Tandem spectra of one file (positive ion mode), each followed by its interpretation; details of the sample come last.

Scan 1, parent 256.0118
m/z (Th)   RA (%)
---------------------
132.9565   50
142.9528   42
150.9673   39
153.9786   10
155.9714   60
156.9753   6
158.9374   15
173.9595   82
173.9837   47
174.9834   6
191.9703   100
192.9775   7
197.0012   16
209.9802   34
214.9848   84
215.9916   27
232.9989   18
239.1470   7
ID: Reads as inorganic or metal-containing ion. (p = 0.80). Retention time: 14.0 min.

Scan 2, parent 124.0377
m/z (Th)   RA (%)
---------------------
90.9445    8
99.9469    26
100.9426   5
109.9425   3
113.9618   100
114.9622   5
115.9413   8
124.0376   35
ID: Reads as inorganic or metal-containing ion. (p = 0.80). Retention time: 13.9 min.

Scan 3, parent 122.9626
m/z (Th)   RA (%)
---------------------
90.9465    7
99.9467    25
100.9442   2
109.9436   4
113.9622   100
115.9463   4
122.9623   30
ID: Reads as inorganic or metal-containing ion. (p = 0.80). Retention time: 13.9 min.

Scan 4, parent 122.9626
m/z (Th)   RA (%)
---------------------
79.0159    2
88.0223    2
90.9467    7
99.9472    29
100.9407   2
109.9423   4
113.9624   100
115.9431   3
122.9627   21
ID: Reads as inorganic or metal-containing ion. (p = 0.80). Retention time: 13.9 min.

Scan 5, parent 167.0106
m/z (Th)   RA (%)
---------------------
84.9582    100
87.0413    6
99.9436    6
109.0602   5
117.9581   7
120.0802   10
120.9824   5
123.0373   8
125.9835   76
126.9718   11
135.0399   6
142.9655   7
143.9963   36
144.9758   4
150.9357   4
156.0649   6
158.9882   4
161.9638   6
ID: Reads as inorganic or metal-containing ion. (p = 0.80). Retention time: 13.9 min.

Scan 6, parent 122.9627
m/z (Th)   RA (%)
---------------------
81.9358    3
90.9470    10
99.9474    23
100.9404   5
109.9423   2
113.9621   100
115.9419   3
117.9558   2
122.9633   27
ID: Reads as inorganic or metal-containing ion. (p = 0.80). Retention time: 14.0 min.

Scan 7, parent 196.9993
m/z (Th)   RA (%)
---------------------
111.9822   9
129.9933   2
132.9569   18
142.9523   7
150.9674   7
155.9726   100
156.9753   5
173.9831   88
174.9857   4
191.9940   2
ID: Reads as inorganic or metal-containing ion. (p = 0.80). Retention time: 13.9 min.

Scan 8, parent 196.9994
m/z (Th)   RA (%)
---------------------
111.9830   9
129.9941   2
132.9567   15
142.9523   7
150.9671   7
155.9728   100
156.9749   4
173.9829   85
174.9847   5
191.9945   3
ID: Reads as inorganic or metal-containing ion. (p = 0.80). Retention time: 13.9 min.

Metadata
Organism: Mus musculus
Mass spectrometer: Bruker impact HD (Q-TOF)
Time: embryonic day 15.5
Project: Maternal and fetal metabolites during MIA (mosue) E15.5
Keywords: pregnancy, microbiome, fetomaternal, E15.5
Accession: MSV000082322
